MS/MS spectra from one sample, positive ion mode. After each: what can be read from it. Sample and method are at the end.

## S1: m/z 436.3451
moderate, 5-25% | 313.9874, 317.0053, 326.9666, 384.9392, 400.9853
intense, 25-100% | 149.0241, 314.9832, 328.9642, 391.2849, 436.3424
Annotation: The ion is C26H46NO4+. A better scan would help confirm this. RT 3.8 min.

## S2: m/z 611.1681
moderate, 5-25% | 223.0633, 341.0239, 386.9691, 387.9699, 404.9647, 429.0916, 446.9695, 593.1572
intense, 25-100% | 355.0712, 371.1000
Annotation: Ion formula probably C21H28N10O10P+. The call may need more than this one scan. Estimated probability 0.62. RT 3.9 min.
Fragment ions: 593.1572 C21H26N10O9P+

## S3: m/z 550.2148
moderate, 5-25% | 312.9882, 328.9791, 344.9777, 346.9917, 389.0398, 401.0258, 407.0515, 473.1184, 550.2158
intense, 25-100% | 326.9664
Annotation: Formula: undetermined. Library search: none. RT 3.9 min.

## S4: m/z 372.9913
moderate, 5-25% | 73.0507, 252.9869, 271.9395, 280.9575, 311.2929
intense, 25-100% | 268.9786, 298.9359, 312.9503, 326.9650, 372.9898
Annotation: Reads as inorganic or metal-containing ion. Estimated probability 0.80. RT 4.0 min.

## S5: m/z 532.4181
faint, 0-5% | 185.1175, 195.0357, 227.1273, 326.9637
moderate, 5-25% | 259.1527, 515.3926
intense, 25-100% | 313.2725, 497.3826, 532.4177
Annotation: Precursor loses NH3 to 515.3926, H2O + NH3 to 497.3826. Ranked ion formulas (unconfirmed): C29H58NO7+ (score 0.74, explains 73%). Top candidate: [M+NH4]+ of C29H54O7. If C29H58NO7+: fragment formulas: 515.3926 C29H55O7+, 497.3826 C29H53O6+, 313.2725 C19H37O3+, 259.1527 C13H23O5+, 227.1273 C12H19O4+, 185.1175 C10H17O3+. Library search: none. RT 4.1 min.

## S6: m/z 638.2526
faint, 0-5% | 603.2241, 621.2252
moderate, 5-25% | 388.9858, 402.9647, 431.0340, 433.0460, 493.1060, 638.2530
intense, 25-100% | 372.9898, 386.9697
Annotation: Ranked ion formulas (unconfirmed): C31H39F3N3O6S+ (score 0.11, explains 52%). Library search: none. RT 4.3 min.

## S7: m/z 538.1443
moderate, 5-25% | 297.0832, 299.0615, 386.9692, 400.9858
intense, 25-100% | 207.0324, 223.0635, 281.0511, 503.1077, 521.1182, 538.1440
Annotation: Precursor loses NH3 to 521.1182, H2O + NH3 to 503.1077. Formula: undetermined. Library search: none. RT 4.6 min.

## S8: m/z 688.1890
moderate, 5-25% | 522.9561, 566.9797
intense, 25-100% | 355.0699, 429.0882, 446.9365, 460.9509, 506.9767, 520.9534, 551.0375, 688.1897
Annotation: Reads as siloxane background ion. Estimated probability 0.95. RT 4.6 min.

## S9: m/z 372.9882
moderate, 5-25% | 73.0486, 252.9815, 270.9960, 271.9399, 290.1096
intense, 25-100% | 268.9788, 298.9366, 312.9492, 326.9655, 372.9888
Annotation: Reads as inorganic or metal-containing ion. Estimated probability 0.80. RT 4.8 min.

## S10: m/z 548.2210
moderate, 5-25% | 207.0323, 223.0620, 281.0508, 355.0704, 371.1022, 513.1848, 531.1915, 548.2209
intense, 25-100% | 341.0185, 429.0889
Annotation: Reads as siloxane background ion. Estimated probability 0.95. RT 4.8 min.

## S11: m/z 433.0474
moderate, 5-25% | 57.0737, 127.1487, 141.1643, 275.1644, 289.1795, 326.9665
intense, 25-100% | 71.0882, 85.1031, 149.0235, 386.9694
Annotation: Fragments with one fitting formula: 141.1643 C10H21+, 127.1487 C9H19+. Formula: undetermined. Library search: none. RT 5.1 min.

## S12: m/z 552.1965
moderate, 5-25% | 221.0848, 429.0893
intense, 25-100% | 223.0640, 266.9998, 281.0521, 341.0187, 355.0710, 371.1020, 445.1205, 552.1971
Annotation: Formula: undetermined. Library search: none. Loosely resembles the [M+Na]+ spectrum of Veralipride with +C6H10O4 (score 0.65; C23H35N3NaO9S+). RT 5.2 min.

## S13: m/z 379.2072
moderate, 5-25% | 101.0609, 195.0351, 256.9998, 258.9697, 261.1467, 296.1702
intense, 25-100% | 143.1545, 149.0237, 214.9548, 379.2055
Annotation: Fragments with one fitting formula: 143.1545 C8H19N2+, 101.0609 C5H9O2+. Formula: undetermined. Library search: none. RT 5.3 min.

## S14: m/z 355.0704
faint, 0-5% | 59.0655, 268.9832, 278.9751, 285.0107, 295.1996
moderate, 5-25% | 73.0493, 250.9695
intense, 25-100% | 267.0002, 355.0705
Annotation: Reads as siloxane background ion. Estimated probability 0.95. RT 5.3 min.

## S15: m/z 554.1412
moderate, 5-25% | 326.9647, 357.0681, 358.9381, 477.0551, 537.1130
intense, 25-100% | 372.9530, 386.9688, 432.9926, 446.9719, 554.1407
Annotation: Precursor loses NH3 to 537.1130. Formula: undetermined. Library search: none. RT 5.5 min.

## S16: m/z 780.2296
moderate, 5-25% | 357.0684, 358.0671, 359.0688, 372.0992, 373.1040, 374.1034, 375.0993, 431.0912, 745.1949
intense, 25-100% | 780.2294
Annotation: Precursor loses H2O + NH3 to 745.1949. Formula: undetermined. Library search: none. RT 5.5 min.

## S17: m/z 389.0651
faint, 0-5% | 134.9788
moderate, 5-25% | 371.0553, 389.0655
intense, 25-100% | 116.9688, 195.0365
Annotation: Possibly a dimer of the ion at 195.0365. Precursor loses H2O to 371.0553. Ranked ion formulas (unconfirmed): C19H13F3N2O2P+ (score 0.50, explains 96%). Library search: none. RT 5.6 min.

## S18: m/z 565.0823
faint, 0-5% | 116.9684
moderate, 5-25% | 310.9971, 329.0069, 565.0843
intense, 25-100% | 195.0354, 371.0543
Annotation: Ranked ion formulas (unconfirmed): C27H22N2O8PS+ (score 0.13, explains 100%). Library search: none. RT 5.6 min.

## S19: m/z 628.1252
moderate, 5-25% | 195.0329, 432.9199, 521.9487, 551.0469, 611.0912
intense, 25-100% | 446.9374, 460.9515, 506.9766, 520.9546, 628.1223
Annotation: Reads as inorganic or metal-containing ion. Estimated probability 0.80. RT 5.6 min.

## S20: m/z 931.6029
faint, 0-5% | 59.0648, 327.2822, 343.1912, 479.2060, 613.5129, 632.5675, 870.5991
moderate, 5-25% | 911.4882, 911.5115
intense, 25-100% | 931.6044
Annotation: The ion is C48H88N2O13P+. This ion alone may not settle the call. RT 5.6 min.

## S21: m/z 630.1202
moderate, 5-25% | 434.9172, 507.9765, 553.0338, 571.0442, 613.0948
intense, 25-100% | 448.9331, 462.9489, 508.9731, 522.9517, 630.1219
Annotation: Reads as inorganic or metal-containing ion. Estimated probability 0.80. RT 5.7 min.

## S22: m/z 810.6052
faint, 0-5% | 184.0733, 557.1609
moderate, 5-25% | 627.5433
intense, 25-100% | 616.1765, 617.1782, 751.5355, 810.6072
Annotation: Ion formula probably C46H85NO8P+. A better scan would help confirm this. RT 5.8 min.

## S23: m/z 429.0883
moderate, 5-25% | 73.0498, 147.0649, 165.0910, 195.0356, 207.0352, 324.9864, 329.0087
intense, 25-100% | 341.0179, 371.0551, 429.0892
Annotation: Reads as siloxane background ion. Estimated probability 0.95. RT 5.9 min.

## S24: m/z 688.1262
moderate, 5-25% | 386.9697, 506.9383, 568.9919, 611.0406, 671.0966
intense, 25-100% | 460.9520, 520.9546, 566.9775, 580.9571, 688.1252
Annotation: Reads as inorganic or metal-containing ion. Estimated probability 0.80. RT 6.4 min.

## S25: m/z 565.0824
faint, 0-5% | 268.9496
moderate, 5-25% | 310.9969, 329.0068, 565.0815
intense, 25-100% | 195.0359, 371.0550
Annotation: Ranked ion formulas (unconfirmed): C27H22N2O8PS+ (score 0.12, explains 96%). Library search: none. RT 6.5 min.

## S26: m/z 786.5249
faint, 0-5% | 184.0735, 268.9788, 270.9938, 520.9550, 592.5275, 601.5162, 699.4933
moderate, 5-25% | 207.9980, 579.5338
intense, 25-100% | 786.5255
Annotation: Ion C40H78NNaO10P+, likely [M+Na]+ of C40H78NO10P; structure open. Estimated probability 0.92. RT 6.5 min.
Fragment ions: 786.5255 precursor; 207.9980 C3H8NNaO6P+

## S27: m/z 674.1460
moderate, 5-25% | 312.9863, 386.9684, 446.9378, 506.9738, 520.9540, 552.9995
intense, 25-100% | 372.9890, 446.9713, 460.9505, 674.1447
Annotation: Reads as inorganic or metal-containing ion. Estimated probability 0.80. RT 6.5 min.

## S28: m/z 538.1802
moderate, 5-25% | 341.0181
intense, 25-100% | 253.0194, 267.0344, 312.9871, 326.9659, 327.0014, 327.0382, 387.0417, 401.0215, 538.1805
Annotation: Formula: undetermined. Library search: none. RT 6.6 min.

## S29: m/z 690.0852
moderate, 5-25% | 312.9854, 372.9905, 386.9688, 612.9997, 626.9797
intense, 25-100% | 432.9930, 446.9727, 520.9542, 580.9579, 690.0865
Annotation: Reads as inorganic or metal-containing ion. Estimated probability 0.80. RT 6.7 min.

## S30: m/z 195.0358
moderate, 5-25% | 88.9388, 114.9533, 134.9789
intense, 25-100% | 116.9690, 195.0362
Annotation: Reads as inorganic or metal-containing ion. Estimated probability 0.80. RT 6.7 min.

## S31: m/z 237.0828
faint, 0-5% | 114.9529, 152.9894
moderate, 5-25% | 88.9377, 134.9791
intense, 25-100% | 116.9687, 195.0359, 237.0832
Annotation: Reads as calcium adduct ion (CaC8H21O3S+). Estimated probability 0.93. RT 6.7 min.

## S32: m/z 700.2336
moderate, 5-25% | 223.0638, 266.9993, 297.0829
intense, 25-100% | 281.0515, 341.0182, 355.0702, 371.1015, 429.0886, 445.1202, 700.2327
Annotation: Formula: undetermined. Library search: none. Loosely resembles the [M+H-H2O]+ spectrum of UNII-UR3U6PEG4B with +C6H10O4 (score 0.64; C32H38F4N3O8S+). RT 6.7 min.

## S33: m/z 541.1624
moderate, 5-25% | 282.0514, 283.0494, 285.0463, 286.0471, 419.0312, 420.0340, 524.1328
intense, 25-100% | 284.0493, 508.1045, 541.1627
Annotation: Ranked ion formulas (unconfirmed): C19H33N4O10S2+ (score 0.23, explains 73%). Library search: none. RT 6.8 min.

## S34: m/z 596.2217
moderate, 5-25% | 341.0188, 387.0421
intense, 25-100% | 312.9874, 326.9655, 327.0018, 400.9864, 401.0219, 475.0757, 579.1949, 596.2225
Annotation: Precursor loses NH3 to 579.1949. Ranked ion formulas (unconfirmed): C24H38NO16+ (score 0.20, explains 73%). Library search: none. RT 6.8 min.

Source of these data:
Sample origin: Homo sapiens
This injection: run type: standard
Title: Metabolomics Workbench ST000662 - GNPS - Lipidomics of hormone-sensitive lipase variants
